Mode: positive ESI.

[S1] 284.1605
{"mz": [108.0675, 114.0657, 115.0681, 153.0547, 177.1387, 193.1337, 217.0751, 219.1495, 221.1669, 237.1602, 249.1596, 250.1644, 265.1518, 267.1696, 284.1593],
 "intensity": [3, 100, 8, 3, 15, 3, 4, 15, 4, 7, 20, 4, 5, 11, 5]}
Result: Tentative formulas, best first: C13H22N3O4+ (score 0.60, explains 63%). The first would be C13H21N3O4 as [M+H]+. If C13H22N3O4+: fragment formulas: 177.1387 C11H17N2+, 114.0657 C4H8N3O+. RT 135 s.

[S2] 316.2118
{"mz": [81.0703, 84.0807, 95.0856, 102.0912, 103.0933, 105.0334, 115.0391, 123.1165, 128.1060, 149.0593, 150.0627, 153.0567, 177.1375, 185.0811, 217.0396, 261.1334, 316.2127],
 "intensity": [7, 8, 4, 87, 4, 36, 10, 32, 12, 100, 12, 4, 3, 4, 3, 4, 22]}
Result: Ion C16H30NO5+, likely [M+H]+ of C16H29NO5; structure open. Likely class: Fatty Acyls. Estimated probability 0.87. RT 134 s.
Peaks: m/z 81.0703 C6H9+ | m/z 84.0807 C5H10N+ | m/z 102.0912 C5H12NO+ | m/z 105.0334 C7H5O+ | m/z 115.0391 C5H7O3+ | m/z 123.1165 C9H15+ | m/z 128.1060 C7H14NO+ | m/z 149.0593 C9H9O2+ | m/z 316.2127 C16H30NO5+ precursor
Ranked candidates for C16H29NO5 [M+H]+: COC(=O)CCC(=O)OCCN1C(C)(C)CC(O)CC1(C)C (0.21) | COC(=O)CCC(=O)OC1CC(C)(C)N(CCO)C(C)(C)C1 (in silico) (0.06) | something else (0.73)

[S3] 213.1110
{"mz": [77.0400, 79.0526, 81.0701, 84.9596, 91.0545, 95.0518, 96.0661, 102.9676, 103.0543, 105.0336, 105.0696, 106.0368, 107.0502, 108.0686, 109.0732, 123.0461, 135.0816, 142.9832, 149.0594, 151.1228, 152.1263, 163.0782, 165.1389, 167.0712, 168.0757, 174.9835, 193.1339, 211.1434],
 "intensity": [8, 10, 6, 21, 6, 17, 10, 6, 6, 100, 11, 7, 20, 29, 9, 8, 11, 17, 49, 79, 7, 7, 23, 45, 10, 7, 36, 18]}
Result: Tentative composition C11H17O4+. This scan alone may not settle the call. Much of the strong signal is not assigned to this ion. RT 146 s.

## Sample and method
Organism: Homo sapiens
MS platform: impact
Run details: material: Urine; method: C18 RP-UHPLC, positive mode, Bruker Maxis Impact
Data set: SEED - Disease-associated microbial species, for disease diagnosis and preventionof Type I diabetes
